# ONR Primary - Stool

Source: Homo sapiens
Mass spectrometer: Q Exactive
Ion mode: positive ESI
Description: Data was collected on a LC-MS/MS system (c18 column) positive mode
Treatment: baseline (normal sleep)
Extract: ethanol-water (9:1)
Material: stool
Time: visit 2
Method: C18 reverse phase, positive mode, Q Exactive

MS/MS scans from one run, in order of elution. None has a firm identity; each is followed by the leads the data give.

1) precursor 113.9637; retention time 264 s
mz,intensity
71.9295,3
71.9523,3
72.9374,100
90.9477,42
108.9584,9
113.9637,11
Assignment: Reads as iron adduct ion (FeC2H4NO+). Confidence 0.97.

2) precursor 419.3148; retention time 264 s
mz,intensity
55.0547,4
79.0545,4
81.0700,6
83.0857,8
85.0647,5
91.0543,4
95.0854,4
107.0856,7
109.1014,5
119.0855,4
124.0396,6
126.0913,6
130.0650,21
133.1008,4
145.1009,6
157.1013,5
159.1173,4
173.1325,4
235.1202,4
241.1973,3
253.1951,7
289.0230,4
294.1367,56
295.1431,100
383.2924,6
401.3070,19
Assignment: Fragments: 145.1009 C11H13+, 107.0856 C8H11+, 83.0857 C6H11+. Best ion formula, uncertain: C26H43O4+. Much of the strong signal is not assigned to this ion.

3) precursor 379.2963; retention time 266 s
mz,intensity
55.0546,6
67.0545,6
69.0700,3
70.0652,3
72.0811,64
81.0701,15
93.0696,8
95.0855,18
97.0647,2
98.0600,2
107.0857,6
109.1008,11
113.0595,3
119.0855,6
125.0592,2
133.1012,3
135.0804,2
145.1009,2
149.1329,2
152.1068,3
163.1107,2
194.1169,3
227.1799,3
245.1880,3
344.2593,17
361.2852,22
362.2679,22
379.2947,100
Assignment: Precursor loses H2O to 361.2852, H2O + NH3 to 344.2593. Likely formula C22H38N2O3 ([M+H]+, ion C22H39N2O3+). Confidence 0.82.

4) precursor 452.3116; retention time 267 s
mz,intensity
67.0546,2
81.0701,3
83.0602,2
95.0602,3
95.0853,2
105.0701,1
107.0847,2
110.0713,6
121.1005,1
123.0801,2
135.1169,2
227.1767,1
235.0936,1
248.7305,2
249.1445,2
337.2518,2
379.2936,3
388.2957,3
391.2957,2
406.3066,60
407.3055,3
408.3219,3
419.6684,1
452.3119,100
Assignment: Precursor loses CH2O2 to 406.3066. Main product ions: 408.3219 C23H42N3O3+, 406.3066 C23H40N3O3+, 388.2957 C23H38N3O2+, 110.0713 C5H8N3+. Likely formula C24H41N3O5 ([M+H]+, ion C24H42N3O5+). Confidence 0.77.
Structure candidates for C24H41N3O5 [M+H]+, most likely first: O=C(O)CCCCCCCCCCCCCCCCC(=O)NC(Cc1cnc[nH]1)C(=O)O (in silico), p=0.17; something else, p=0.83

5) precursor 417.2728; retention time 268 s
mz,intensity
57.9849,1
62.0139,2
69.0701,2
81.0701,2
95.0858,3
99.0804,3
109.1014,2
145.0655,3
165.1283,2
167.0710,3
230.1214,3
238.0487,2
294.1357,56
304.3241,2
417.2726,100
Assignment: The ion is C22H38N2NaO4+. This ion alone may not settle the call.

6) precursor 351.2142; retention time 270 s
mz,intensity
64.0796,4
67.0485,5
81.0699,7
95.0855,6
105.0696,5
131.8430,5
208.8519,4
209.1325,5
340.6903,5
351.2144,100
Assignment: Best ion formula, uncertain: C18H32NaO5+. This ion alone may not settle the call. Confidence 0.89.

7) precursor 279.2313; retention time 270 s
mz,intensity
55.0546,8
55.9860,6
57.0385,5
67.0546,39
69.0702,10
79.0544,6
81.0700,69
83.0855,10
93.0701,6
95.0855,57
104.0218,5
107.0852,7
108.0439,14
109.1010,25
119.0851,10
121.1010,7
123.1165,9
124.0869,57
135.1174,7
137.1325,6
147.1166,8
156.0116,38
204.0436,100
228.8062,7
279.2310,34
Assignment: Peaks explained: 95.0855 C7H11+, 81.0700 C6H9+, 67.0546 C5H7+. The ion is C18H31O2+. Class: Fatty Acyls. Confidence 1.00.

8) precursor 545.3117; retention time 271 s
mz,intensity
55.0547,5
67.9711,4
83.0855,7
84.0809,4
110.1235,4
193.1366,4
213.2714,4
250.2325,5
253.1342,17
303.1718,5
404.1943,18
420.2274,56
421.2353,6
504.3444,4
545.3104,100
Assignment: Small ions: 84.0809 C5H10N+, 83.0855 C6H11+, 55.0547 C4H7+.

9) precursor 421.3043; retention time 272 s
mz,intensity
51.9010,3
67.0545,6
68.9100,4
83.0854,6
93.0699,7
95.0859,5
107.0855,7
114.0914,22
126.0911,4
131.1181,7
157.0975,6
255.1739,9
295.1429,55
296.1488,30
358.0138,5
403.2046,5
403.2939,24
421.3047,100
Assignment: Precursor loses H2O to 403.2939. Best ion formula, uncertain: C22H42N2NaO4+. This ion alone may not settle the call.

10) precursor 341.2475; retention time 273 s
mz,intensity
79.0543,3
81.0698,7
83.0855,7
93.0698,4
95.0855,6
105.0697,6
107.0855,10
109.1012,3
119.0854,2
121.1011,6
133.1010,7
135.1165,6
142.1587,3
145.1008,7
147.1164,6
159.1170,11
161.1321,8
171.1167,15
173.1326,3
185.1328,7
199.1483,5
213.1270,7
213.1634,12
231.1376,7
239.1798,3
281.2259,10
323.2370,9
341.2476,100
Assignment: Precursor loses H2O to 323.2370, C2H4O2 to 281.2259. Assigned ions: 213.1634 C16H21+, 171.1167 C13H15+, 159.1170 C12H15+. Likely formula C23H36O4 ([M+H-2H2O]+, ion C23H33O2+). Class: Steroids and steroid derivatives. Confidence 0.85.
Structure candidates for C23H36O4 [M+H-2H2O]+, most likely first: CC(CC(=O)O)C1CCC2C3C=CC4CC(O)CCC4(C)C3CC(O)C12C, p=0.08; CC(CC(=O)O)C1C=CC2C3C(O)CC4CC(O)CCC4(C)C3CCC12C (in silico), p=0.03; something else, p=0.89

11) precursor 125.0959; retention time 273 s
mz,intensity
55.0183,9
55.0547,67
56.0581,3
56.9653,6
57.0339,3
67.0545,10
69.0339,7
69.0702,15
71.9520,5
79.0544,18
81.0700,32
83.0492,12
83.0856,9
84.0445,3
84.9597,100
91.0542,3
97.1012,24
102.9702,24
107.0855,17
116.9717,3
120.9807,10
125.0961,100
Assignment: Precursor loses H2O to 107.0855, CO to 97.1012, C3H6 to 83.0492, C2H6O to 79.0544. Likely formula C8H12O ([M+H]+, ion C8H13O+). Confidence 0.75.

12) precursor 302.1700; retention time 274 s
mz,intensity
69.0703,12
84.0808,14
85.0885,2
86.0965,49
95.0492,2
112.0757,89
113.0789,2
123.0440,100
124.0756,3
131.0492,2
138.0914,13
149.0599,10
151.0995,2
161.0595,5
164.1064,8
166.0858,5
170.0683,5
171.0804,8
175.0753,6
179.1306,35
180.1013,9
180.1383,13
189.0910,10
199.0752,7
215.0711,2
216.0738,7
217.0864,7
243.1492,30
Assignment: Small ions: 138.0914 C8H12NO+, 123.0440 C7H7O2+, 112.0757 C6H10NO+, 86.0965 C5H12N+, 84.0808 C5H10N+, 69.0703 C5H9+. Often a marker: 86.0965 (leucine or isoleucine immonium); isomers are possible.

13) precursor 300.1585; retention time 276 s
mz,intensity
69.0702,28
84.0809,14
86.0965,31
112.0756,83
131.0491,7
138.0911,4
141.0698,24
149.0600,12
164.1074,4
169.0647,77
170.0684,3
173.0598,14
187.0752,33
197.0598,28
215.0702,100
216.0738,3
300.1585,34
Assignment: Peaks explained: 215.0702 C13H11O3+, 187.0752 C12H11O2+, 169.0647 C12H9O+, 112.0756 C6H10NO+, 86.0965 C5H12N+, 69.0702 C5H9+. [M+H]+ of C18H21NO3; best candidate, uncertain: O=C(C=CC=CC=Cc1ccc(O)c(O)c1)N1CCCCC1. Confidence 0.56.
Structure candidates for C18H21NO3 [M+H]+, most likely first: O=C(C=CC=CC=Cc1ccc(O)c(O)c1)N1CCCCC1, p=0.56; something else, p=0.44

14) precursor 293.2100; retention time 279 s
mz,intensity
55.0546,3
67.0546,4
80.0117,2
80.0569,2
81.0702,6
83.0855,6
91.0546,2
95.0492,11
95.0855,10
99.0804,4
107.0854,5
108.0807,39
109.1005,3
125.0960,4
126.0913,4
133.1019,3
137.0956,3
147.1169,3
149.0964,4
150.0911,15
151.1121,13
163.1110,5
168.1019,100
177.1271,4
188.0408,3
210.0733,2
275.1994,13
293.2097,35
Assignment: Precursor loses H2O to 275.1994. Peaks explained: 151.1121 C10H15O+, 95.0855 C7H11+, 95.0492 C6H7O+. The ion is C18H29O3+. Much of the strong signal is not assigned to this ion.

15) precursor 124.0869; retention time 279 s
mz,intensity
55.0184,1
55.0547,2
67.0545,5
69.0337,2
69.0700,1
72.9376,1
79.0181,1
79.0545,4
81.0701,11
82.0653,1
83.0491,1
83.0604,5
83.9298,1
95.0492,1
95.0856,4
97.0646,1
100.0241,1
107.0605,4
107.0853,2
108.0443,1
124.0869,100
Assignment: Precursor loses NH3 to 107.0605. The ion is C6H10N3+.

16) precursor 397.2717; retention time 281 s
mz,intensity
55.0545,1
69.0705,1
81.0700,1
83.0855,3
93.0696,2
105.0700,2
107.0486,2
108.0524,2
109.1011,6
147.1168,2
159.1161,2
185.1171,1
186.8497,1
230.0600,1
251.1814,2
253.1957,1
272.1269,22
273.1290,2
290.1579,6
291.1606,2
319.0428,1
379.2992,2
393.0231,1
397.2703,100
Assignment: Small ions: 147.1168 C11H15+, 109.1011 C8H13+, 105.0700 C8H9+, 93.0696 C7H9+, 83.0855 C6H11+, 81.0700 C6H9+, 55.0545 C4H7+.

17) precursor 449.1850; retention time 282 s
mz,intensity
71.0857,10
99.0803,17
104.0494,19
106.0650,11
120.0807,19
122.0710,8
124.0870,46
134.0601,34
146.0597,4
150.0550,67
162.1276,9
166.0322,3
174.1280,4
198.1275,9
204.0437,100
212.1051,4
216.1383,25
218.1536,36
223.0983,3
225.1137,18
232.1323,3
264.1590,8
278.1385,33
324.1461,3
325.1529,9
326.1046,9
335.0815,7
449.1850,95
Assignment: Peaks explained: 218.1536 C14H20NO+, 150.0550 C8H8NO2+, 134.0601 C8H8NO+, 124.0870 C6H10N3+. Likely formula C21H28N4O5S ([M+H]+, ion C21H29N4O5S+). Confidence 0.80.
Structure candidates for C21H28N4O5S [M+H]+, most likely first: CCCCCC(=O)CC(Nc1ccc(S(=O)(=O)Nc2nc(C)cc(C)n2)cc1)C(=O)O (in silico), p=0.11; something else, p=0.89

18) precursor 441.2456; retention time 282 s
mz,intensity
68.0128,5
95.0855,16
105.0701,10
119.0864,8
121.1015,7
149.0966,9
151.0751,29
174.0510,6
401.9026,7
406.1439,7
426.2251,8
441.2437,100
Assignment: Small ions: 149.0966 C10H13O+, 121.1015 C9H13+, 105.0701 C8H9+, 95.0855 C7H11+, 68.0128 C3H2NO+.

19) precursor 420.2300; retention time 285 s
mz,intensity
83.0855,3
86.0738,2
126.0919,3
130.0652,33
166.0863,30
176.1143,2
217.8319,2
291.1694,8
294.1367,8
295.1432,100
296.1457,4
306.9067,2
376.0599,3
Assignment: Small ions: 166.0863 C9H12NO2+, 130.0652 C9H8N+. Often a marker: 130.0652 (indole methylene); isomers are possible.
